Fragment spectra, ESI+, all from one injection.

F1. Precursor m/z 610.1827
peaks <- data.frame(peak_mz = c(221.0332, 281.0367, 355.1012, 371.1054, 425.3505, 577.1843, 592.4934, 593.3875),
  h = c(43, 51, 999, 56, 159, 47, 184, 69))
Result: Reads as siloxane background ion. This scan alone may not settle the call. Elutes at 7.5 min.

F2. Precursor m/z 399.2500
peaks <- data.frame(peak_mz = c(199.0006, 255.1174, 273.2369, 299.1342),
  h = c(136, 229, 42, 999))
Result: Ion formula C18H40O7P+; adduct and structure open. This scan alone may not settle the call. Some main peaks are unassigned, so the spectrum may be mixed. Elutes at 7.5 min.

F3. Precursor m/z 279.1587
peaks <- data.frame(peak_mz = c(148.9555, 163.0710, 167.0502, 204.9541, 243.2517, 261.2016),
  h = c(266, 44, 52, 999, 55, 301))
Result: Ion formula C16H23O4+; adduct and structure open. This scan alone may not settle the call. Some main peaks are unassigned, so the spectrum may be mixed. Elutes at 7.6 min.

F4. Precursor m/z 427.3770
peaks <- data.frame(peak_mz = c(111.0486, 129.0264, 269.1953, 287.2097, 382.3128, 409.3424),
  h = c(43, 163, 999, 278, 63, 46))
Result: Ion formula C26H51O4+; adduct and structure open. This scan alone may not settle the call. Some main peaks are unassigned, so the spectrum may be mixed. Elutes at 7.7 min.

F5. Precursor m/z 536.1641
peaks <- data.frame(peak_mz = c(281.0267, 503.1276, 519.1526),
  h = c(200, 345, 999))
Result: Reads as siloxane background ion. This scan alone may not settle the call. Elutes at 7.7 min.

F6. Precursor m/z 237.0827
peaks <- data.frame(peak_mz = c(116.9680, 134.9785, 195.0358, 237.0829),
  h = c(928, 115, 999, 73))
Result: Likely calcium adduct ion: CaC8H21O3S+. Elutes at 7.7 min.

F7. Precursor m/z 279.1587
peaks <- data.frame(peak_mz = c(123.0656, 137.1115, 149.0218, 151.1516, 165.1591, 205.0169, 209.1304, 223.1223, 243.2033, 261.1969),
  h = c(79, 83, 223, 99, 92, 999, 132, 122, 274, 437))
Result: Ion formula C16H23O4+; adduct and structure open. This scan alone may not settle the call. Some main peaks are unassigned, so the spectrum may be mixed. Elutes at 8.6 min.

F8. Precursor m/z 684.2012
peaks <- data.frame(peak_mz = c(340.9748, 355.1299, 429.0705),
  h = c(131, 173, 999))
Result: Reads as siloxane background ion. This scan alone may not settle the call. Elutes at 8.7 min.

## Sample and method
Sample origin: Mus musculus
Instrument: LTQ Orbitrap Velos Pro
Run details: time: 1 days; material: lung; method: lipidomics LC-MS/MS positive mode, LTQ Orbitrap Velos Pro
Title: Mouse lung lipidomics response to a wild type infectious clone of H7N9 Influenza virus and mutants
